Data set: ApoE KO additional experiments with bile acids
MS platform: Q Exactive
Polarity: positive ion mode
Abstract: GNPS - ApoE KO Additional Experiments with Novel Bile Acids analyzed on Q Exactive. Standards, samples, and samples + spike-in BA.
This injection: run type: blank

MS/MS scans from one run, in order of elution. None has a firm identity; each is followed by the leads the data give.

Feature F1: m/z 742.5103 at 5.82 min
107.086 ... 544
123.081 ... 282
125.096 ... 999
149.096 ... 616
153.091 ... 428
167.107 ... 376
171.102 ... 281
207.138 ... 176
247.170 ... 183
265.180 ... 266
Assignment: Tentatively Nigericin, COC1CC(CC2CCC(C)C(C(C)C(=O)O)O2)OC2(OC(C)(C3CCC(C)(C4OC(C5OC(O)(CO)C(C)CC5C)CC4C)O3)CC2C)C1C (C40H68O11, [M+NH4]+). (p = 0.52).
Chance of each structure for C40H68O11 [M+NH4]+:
Nigericin, COC1CC(CC2CCC(C)C(C(C)C(=O)O)O2)OC2(OC(C)(C3CCC(C)(C4OC(C5OC(O)(CO)C(C)CC5C)CC4C)O3)CC2C)C1C, p=0.52
Abierixin, COC1CC(CC(O)CCC(C)C=C(C)C(=O)O)OC2(OC(C)(C3CCC(C)(C4OC(C5OC(O)(CO)C(C)CC5C)CC4C)O3)CC2C)C1C, p=0.12
CC1CC(C)C(O)(CO)OC1C1CC(C)C(C2(C)CCC(C3(C)CC(C)C4(OC(CC5CCC(C)C(C(C)C(=O)O)O5)CC(CO)C4C)O3)O2)O1, p=0.04
other, p=0.32
Peaks:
m/z 265.180 C16H25O3+
m/z 247.170 C16H23O2+
m/z 207.138 C13H19O2+
m/z 171.102 C9H15O3+
m/z 167.107 C10H15O2+
m/z 153.091 C9H13O2+
m/z 149.096 C10H13O+
m/z 125.096 C8H13O+
m/z 123.081 C8H11O+
m/z 107.086 C8H11+

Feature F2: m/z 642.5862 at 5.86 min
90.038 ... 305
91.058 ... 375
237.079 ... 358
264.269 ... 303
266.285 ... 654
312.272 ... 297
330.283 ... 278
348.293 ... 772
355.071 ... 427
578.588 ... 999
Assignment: Ion C39H80NO3S+, likely [M+H]+ of C39H79NO3S; structure open. This scan alone may not settle the call. (p = 0.75).
Peaks:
m/z 578.588 C38H76NO2+ (CH4OS lost)
m/z 348.293 C19H42NO2S+
m/z 330.283 C19H40NOS+
m/z 312.272 C19H38NS+
m/z 266.285 C18H36N+
m/z 264.269 C18H34N+
m/z 91.058 C4H11S+
m/z 90.038 C3H8NS+

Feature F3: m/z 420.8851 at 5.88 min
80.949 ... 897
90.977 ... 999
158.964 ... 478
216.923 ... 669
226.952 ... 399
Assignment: Reads as inorganic or metal-containing ion. (p = 0.80)
